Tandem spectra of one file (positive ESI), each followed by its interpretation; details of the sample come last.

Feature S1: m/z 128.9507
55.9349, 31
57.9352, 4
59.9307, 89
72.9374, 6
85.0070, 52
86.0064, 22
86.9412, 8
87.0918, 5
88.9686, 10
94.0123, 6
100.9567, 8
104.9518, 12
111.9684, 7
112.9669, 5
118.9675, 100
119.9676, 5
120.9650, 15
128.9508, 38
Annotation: Reads as inorganic or metal-containing ion. RT 11.9 min.

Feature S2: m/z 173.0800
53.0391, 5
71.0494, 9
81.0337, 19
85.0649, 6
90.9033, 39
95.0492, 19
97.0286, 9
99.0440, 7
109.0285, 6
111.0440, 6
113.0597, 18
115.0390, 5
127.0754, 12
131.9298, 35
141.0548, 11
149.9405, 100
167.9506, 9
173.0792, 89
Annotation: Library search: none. Formula: undetermined. Mass differences fit CH4O to 141.0548, CH2O2 to 127.0754, C2H4O2 to 113.0597. Low-mass fragments fit 141.0548 C7H9O3+, 113.0597 C6H9O2+, 97.0286 C5H5O2+, 95.0492 C6H7O+, 85.0649 C5H9O+, 81.0337 C5H5O+, 71.0494 C4H7O+. RT 11.9 min.

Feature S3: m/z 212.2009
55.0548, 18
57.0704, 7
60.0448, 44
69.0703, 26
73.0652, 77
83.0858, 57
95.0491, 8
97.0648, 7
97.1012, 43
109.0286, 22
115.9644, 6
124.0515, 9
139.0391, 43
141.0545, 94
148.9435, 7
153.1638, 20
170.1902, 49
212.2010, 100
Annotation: The ion is C13H26NO+. RT 11.8 min.
Fragment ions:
  55.0548: C4H7+
  57.0704: C4H9+
  60.0448: C2H6NO+
  69.0703: C5H9+
  73.0652: C4H9O+
  83.0858: C6H11+
  95.0491: C6H7O+
  97.0648: C6H9O+
  97.1012: C7H13+
  153.1638: C11H21+
  170.1902: C11H24N+
  212.2010: C13H26NO+ precursor

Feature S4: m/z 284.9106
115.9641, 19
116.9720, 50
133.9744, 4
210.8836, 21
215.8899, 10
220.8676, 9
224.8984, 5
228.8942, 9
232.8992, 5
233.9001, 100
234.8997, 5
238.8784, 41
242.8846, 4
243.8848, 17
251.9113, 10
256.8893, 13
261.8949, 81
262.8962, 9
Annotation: Reads as inorganic or metal-containing ion. RT 11.9 min.

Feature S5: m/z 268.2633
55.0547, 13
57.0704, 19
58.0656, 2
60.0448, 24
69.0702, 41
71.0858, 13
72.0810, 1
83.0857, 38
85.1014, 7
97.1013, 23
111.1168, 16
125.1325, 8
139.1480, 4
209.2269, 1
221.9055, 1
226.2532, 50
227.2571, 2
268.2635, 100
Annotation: Tentative composition C17H34NO+. RT 11.9 min.
Fragment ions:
  55.0547: C4H7+
  57.0704: C4H9+
  60.0448: C2H6NO+
  69.0702: C5H9+
  71.0858: C5H11+
  83.0857: C6H11+
  85.1014: C6H13+
  97.1013: C7H13+
  111.1168: C8H15+
  125.1325: C9H17+
  139.1480: C10H19+
  226.2532: C15H32N+
  268.2635: C17H34NO+ precursor

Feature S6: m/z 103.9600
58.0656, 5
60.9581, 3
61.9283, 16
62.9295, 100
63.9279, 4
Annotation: Reads as inorganic or metal-containing ion. RT 11.9 min.

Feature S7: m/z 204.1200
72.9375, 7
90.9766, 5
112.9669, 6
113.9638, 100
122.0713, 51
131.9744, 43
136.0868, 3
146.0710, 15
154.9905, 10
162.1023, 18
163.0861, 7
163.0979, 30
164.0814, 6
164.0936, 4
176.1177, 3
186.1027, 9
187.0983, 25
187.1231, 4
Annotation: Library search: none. Formula: undetermined. RT 11.8 min.

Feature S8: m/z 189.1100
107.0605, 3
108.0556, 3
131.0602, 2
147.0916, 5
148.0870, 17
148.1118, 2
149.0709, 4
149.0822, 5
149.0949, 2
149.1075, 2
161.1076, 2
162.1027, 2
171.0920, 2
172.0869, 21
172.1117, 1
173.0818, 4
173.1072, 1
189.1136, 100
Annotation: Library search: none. Formula: undetermined. Low-mass fragments fit 108.0556 C5H6N3+, 107.0605 C6H7N2+. RT 11.8 min.

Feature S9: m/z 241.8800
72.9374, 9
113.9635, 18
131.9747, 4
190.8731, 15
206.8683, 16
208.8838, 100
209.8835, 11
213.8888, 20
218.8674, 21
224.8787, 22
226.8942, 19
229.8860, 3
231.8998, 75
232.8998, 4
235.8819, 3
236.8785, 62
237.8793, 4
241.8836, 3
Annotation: Reads as inorganic or metal-containing ion. RT 11.9 min.

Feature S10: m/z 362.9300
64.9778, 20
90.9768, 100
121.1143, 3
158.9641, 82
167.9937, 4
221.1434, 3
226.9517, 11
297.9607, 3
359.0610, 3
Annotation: Likely salt cluster ion: C2H9O10SNa6+. RT 11.8 min.

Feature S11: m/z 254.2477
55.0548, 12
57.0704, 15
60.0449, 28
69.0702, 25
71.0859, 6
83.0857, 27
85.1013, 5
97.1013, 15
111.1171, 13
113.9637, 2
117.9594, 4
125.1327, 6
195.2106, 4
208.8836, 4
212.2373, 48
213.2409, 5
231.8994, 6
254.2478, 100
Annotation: Likely formula C16H31NO ([M+H]+, ion C16H32NO+). RT 11.9 min.
Fragment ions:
  55.0548: C4H7+
  57.0704: C4H9+
  60.0449: C2H6NO+
  69.0702: C5H9+
  71.0859: C5H11+
  83.0857: C6H11+
  85.1013: C6H13+
  97.1013: C7H13+
  111.1171: C8H15+
  125.1327: C9H17+
  195.2106: C14H27+
  212.2373: C14H30N+
  254.2478: C16H32NO+ precursor

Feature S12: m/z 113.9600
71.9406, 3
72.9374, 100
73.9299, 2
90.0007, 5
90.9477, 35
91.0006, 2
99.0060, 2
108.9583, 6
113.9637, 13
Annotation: Reads as inorganic or metal-containing ion. RT 11.9 min.

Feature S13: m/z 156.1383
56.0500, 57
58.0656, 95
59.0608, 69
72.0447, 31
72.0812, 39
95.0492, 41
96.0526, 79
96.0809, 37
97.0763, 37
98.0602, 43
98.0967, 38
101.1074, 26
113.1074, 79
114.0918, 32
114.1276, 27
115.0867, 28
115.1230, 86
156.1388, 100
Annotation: Likely formula C9H17NO ([M+H]+, ion C9H18NO+). RT 11.8 min.

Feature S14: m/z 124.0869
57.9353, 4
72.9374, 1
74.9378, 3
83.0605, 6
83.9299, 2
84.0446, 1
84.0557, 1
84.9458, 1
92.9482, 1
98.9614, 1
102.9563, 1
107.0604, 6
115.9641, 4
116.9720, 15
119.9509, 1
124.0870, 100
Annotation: The ion is C6H10N3+. RT 11.9 min.

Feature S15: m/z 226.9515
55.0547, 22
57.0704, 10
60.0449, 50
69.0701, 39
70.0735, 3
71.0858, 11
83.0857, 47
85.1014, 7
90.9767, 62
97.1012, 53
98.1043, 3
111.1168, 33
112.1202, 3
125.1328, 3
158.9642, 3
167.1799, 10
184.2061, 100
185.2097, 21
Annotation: Likely salt cluster ion: C3HO4F3Na3+. RT 11.8 min.

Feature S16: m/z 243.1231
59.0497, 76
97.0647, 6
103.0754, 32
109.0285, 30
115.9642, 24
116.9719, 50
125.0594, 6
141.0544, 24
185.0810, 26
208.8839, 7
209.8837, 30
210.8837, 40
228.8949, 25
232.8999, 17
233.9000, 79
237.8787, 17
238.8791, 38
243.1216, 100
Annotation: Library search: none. Formula: undetermined. Low-mass fragments fit 109.0285 C6H5O2+, 59.0497 C3H7O+. RT 11.9 min.

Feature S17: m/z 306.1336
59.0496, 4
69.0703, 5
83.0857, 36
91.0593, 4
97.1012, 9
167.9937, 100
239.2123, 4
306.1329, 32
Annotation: Tentative composition C17H24NS2+. RT 11.8 min.
Fragment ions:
  69.0703: C5H9+
  83.0857: C6H11+
  97.1012: C7H13+
  167.9937: C7H6NS2+
  306.1329: C17H24NS2+ precursor

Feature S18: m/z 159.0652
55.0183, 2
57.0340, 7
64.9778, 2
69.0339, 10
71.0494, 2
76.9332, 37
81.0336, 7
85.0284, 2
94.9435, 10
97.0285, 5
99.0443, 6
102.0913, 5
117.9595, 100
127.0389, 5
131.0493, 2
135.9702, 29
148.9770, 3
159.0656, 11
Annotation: Likely formula C7H10O4 ([M+H]+, ion C7H11O4+). Much of the strong signal is not assigned to this ion. RT 11.9 min.

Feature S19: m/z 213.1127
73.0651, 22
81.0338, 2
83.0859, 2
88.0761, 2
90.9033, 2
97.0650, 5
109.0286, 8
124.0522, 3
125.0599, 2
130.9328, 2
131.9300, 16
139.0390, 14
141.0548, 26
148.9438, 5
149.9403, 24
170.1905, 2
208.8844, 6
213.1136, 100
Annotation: Likely formula C11H16O4 ([M+H]+, ion C11H17O4+). A better scan would help confirm this. RT 11.9 min.
Fragment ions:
  73.0651: C4H9O+
  81.0338: C5H5O+
  83.0859: C6H11+
  97.0650: C6H9O+
  109.0286: C6H5O2+
  124.0522: C7H8O2+•
  125.0599: C7H9O2+
  139.0390: C7H7O3+
  141.0548: C7H9O3+
  213.1136: C11H17O4+ precursor

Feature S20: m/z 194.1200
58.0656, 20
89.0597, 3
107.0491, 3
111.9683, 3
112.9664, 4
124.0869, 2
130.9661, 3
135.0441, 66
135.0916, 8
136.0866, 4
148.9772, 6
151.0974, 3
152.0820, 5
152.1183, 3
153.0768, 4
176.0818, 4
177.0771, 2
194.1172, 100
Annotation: Likely formula C11H15NO2 ([M+H]+, ion C11H16NO2+). RT 11.9 min.
Fragment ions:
  58.0656: C3H8N+
  107.0491: C7H7O+
  135.0441: C8H7O2+
  194.1172: C11H16NO2+ precursor

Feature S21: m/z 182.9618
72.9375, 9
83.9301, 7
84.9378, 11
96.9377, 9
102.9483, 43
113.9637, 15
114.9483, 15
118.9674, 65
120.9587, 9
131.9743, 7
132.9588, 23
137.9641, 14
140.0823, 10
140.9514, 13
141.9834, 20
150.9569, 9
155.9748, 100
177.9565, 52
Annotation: Reads as inorganic or metal-containing ion. RT 11.8 min.

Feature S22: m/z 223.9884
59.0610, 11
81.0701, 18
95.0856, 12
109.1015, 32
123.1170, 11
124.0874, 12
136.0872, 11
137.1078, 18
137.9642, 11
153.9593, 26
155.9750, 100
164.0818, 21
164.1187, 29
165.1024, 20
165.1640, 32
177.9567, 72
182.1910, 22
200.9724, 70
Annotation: Reads as inorganic or metal-containing ion. RT 11.8 min.

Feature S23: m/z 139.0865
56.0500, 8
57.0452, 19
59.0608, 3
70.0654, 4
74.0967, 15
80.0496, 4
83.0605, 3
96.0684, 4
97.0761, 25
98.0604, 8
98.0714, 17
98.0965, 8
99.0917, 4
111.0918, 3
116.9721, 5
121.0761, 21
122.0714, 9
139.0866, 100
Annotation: Tentative composition C7H11N2O+. RT 11.8 min.
Fragment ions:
  56.0500: C3H6N+
  57.0452: C2H5N2+
  59.0608: C2H7N2+
  70.0654: C4H8N+
  80.0496: C5H6N+
  83.0605: C4H7N2+
  97.0761: C5H9N2+
  98.0604: C5H8NO+
  111.0918: C6H11N2+
  121.0761: C7H9N2+
  139.0866: C7H11N2O+ precursor

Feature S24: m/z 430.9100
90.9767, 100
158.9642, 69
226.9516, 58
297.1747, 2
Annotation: Reads as inorganic or metal-containing ion. RT 11.8 min.

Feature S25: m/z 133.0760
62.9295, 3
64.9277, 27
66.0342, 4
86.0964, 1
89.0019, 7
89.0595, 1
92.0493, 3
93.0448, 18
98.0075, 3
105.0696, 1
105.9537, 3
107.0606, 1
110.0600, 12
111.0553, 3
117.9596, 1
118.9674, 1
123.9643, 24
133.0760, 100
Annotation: The ion is C8H9N2+. This ion alone may not settle the call. RT 11.8 min.

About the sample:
Species: Homo sapiens
Instrument: Q Exactive
Sample metadata: material: saliva; time: 16:00 h; extract: 80% methanol
Data set: SEED - Saliva Dataset
Tags: saliva, human, SEED
